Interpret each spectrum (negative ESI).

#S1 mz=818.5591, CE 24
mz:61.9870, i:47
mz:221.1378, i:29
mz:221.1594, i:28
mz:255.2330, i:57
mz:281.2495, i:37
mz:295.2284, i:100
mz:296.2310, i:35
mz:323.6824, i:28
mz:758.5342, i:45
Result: Ion formula probably C43H81NO11P-. Class: Glycerophospholipids. (p = 0.84). RT = 661 s.
Peak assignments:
m/z 255.2330 C16H31O2-
m/z 281.2495 C18H33O2-
m/z 295.2284 C18H31O3-
m/z 758.5342 C41H77NO9P- (C2H4O2 lost)

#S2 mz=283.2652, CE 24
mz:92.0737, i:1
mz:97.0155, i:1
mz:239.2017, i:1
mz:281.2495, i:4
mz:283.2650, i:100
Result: Composition C18H35O2-; not identified further. May be an in-source fragment. RT = 662 s

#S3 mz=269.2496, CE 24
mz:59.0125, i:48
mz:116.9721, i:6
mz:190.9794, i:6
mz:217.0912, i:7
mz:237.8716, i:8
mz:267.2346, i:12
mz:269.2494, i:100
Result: Composition C17H33O2-; not identified further. May be an in-source fragment. The spectrum may be mixed. RT = 667 s

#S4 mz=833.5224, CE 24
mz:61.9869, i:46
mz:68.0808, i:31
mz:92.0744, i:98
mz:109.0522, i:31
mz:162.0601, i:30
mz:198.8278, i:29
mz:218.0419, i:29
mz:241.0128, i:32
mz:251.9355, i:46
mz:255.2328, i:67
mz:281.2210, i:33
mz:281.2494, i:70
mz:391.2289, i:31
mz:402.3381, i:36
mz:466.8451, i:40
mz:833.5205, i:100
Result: Ion formula probably C43H78O13P-. RT = 668 s

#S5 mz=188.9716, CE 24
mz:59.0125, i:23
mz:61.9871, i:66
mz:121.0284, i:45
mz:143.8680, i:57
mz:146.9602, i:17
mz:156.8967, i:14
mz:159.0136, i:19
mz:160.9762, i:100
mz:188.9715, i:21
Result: Precursor loses CO to 160.9762, C2H2O to 146.9602. No formula scored well. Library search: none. RT = 670 s

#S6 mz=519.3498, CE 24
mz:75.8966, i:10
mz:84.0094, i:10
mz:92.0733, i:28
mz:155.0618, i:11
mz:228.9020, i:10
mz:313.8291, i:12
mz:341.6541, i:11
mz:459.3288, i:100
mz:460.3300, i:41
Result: Precursor loses C2H4O2 to 459.3288. No formula scored well. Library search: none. RT = 671 s

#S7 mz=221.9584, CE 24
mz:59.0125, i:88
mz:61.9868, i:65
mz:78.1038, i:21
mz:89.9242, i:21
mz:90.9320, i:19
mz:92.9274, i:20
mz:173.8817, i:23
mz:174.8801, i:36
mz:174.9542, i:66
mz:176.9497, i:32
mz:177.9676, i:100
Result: Likely inorganic or metal-containing ion. (p = 0.80). RT = 671 s

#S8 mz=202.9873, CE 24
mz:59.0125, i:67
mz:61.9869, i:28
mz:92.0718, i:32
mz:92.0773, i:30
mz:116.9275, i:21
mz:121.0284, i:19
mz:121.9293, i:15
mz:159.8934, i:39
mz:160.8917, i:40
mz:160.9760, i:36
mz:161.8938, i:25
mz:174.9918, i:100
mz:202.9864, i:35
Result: Likely inorganic or metal-containing ion. (p = 0.80). RT = 672 s

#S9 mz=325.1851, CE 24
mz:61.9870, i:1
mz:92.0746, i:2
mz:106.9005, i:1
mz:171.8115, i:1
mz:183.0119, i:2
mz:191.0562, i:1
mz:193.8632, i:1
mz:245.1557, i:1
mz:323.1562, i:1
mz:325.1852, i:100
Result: Ion formula probably C18H29O3S-. RT = 675 s

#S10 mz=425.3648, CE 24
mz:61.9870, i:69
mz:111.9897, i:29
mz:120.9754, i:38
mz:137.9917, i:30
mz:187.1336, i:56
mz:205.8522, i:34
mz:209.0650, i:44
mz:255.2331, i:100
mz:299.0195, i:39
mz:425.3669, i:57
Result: Ion formula probably C26H49O4-. Much of the strong signal is not assigned to this ion. RT = 675 s

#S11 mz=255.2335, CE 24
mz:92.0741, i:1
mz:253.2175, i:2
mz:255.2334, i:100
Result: Ion formula probably C16H31O2-. May be an in-source fragment. RT = 676 s

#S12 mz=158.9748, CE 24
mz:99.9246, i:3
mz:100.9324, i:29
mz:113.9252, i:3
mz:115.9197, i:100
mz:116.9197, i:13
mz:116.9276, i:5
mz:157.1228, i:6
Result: Likely inorganic or metal-containing ion. (p = 0.80). RT = 676 s

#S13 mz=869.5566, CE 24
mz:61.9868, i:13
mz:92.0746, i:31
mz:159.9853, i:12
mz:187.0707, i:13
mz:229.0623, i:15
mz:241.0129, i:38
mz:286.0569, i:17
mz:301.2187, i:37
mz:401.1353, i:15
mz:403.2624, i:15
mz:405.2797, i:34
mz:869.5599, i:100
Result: Composition C47H82O12P-; not identified further. Class: Glycerophospholipids. A better scan would help confirm this. (p = 0.98). RT = 677 s.
Peak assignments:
m/z 241.0129 C6H10O8P-
m/z 301.2187 C20H29O2-
m/z 403.2624 C21H40O5P-
m/z 405.2797 C28H37O2-
m/z 869.5599 precursor

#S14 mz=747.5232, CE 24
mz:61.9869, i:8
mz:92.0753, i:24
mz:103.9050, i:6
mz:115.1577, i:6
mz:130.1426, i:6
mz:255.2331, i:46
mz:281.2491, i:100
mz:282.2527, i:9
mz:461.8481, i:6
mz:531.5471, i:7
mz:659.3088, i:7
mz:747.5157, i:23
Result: Ion formula probably C40H76O10P-. RT = 677 s.
Peak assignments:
m/z 255.2331 C16H31O2-
m/z 281.2491 C18H33O2-
m/z 747.5157 precursor

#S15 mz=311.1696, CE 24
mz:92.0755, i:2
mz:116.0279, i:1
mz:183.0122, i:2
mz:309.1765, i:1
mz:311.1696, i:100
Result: C17H27O3S-; most likely C17H28O3S as [M-H]-. No structure assigned. Class: Benzene and substituted derivatives. A better scan would help confirm this. (p = 0.91). RT = 677 s.
Peak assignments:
m/z 183.0122 C8H7O3S-
m/z 311.1696 precursor

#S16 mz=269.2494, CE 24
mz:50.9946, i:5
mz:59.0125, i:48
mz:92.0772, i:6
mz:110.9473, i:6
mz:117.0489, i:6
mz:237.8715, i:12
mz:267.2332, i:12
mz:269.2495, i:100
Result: Composition C17H33O2-; not identified further. May be an in-source fragment. The spectrum may be mixed. RT = 678 s

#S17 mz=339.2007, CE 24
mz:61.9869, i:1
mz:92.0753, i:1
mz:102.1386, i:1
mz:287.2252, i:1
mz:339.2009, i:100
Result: Ion formula probably C19H31O3S-. A better scan would help confirm this. RT = 679 s

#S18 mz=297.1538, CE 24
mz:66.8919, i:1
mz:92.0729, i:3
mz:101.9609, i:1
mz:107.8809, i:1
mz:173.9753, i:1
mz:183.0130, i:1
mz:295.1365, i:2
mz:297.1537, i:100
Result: Composition C16H25O3S-; not identified further. A better scan would help confirm this. RT = 679 s

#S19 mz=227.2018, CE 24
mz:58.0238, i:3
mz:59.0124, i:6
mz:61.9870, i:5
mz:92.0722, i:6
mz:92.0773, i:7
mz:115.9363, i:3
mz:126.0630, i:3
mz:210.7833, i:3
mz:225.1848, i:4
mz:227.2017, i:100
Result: Ion formula probably C14H27O2-. May be an in-source fragment. RT = 679 s

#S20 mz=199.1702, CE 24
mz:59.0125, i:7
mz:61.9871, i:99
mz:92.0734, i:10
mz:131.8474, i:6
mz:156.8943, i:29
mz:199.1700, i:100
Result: Likely inorganic or metal-containing ion. (p = 0.80) The spectrum may be mixed. RT = 683 s

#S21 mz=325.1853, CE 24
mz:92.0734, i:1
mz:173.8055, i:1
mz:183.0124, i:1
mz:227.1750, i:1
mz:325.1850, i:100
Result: Composition C18H29O3S-; not identified further. A better scan would help confirm this. RT = 685 s

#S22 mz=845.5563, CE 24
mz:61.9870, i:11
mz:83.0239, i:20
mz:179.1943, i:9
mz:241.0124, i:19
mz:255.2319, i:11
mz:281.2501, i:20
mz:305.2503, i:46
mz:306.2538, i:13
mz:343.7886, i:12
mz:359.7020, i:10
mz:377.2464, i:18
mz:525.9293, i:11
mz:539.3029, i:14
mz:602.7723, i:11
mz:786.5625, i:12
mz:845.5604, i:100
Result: Ion formula probably C45H82O12P-. A better scan would help confirm this. RT = 686 s

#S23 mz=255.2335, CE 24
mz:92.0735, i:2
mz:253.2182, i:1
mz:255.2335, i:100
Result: Ion formula probably C16H31O2-. May be an in-source fragment. RT = 687 s

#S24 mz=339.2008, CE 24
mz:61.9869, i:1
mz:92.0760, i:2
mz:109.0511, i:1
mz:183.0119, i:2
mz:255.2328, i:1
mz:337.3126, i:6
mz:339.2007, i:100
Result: Ion formula probably C19H31O3S-. A better scan would help confirm this. RT = 690 s

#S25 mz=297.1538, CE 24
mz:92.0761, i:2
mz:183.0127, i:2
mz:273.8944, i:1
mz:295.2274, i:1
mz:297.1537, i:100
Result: Composition C16H25O3S-; not identified further. A better scan would help confirm this. RT = 690 s

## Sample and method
Source: Homo sapiens
Acquired on: Thermo Q Exactive Orbitrap
Strain: THP1
Genotype: IFITM3 overexpression
Material: cultured cells
Sample: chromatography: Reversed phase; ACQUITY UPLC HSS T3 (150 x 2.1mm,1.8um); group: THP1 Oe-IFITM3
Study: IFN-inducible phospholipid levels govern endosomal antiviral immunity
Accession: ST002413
